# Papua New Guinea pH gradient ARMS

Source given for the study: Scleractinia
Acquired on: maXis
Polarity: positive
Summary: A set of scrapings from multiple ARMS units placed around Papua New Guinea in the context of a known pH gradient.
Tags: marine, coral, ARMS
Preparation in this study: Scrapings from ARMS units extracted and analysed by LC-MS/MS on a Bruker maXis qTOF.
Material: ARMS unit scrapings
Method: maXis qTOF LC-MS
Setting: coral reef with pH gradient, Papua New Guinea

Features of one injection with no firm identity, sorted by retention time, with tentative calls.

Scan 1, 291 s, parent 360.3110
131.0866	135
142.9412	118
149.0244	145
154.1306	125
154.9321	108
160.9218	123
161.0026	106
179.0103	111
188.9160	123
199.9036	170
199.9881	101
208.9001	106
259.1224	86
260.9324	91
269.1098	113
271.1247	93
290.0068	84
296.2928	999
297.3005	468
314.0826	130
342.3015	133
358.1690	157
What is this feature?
Tentative composition C20H42NO4+.

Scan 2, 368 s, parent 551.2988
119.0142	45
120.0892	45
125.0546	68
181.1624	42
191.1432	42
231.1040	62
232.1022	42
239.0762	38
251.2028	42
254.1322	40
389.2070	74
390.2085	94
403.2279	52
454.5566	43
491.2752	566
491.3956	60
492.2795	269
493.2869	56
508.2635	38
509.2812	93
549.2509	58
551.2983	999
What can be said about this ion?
Tentative composition C31H44NaO7+. Confidence 0.58.
Annotated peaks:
191.1432: C13H19O+
389.2070: C24H30NaO3+ (C7H14O4 lost)
403.2279: C25H32NaO3+ (C6H12O4 lost)
491.2752: C29H40NaO5+ (C2H4O2 lost)
493.2869: C29H42NaO5+ (C2H2O2 lost)
509.2812: C29H42NaO6+ (C2H2O lost)
551.2983: precursor

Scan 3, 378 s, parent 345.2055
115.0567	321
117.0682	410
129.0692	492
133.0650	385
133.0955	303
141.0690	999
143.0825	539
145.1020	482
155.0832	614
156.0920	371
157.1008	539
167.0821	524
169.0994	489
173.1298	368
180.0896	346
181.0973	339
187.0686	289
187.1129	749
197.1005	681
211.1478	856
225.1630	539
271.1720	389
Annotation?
Tentative composition C21H29O4+. Confidence 0.89.
Annotated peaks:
117.0682: C9H9+
129.0692: C10H9+
133.0650: C9H9O+
141.0690: C11H9+
145.1020: C11H13+
155.0832: C12H11+ (C9H18O4 lost)
157.1008: C12H13+ (C9H16O4 lost)
169.0994: C13H13+ (C8H16O4 lost)
187.1129: C13H15O+ (C8H14O3 lost)
211.1478: C16H19+ (C5H10O4 lost)
225.1630: C17H21+ (C4H8O4 lost)

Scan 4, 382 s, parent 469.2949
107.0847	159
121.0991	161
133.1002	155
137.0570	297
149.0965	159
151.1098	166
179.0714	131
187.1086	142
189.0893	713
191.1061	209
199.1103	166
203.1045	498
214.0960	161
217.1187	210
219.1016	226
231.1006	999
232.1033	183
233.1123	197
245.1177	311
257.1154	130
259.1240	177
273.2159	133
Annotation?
Tentative composition C29H41O5+. Confidence 0.83.
Annotated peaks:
107.0847: C8H11+
121.0991: C9H13+
133.1002: C10H13+
149.0965: C10H13O+
151.1098: C10H15O+
179.0714: C10H11O3+
189.0893: C12H13O2+
191.1061: C12H15O2+
199.1103: C14H15O+
203.1045: C13H15O2+
219.1016: C13H15O3+
231.1006: C14H15O3+
245.1177: C15H17O3+
257.1154: C16H17O3+

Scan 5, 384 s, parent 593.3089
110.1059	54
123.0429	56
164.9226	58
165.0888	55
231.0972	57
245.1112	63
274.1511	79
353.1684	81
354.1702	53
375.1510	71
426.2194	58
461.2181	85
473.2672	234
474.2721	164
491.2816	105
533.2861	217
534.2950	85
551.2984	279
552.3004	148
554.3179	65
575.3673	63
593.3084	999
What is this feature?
Tentative composition C33H46NaO8+. Confidence 0.58.
Annotated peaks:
231.0972: C12H16NaO3+
245.1112: C13H18NaO3+
353.1684: C20H26NaO4+
491.2816: C31H39O5+ (C2H7NaO3 lost)
533.2861: C31H42NaO6+ (C2H4O2 lost)
593.3084: precursor

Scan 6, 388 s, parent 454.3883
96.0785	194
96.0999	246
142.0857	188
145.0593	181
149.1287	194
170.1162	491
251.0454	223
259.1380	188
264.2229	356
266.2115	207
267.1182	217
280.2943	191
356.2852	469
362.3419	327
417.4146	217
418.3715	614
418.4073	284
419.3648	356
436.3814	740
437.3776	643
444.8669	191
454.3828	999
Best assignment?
Tentative composition C27H52NO4+. Some main peaks are unassigned, so the spectrum may be mixed.

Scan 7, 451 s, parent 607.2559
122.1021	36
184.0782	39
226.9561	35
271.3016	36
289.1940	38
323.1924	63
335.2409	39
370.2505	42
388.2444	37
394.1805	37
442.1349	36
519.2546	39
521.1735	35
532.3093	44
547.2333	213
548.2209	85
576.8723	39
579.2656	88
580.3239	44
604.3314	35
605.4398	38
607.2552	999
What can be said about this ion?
Tentative composition C35H35N4O6+. This spectrum alone may not be enough to confirm it.

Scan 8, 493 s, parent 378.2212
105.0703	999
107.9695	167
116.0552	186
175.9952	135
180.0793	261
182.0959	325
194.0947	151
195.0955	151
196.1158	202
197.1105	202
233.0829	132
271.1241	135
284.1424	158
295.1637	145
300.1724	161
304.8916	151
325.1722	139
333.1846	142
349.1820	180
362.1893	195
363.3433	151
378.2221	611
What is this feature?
Tentative composition C28H28N+.
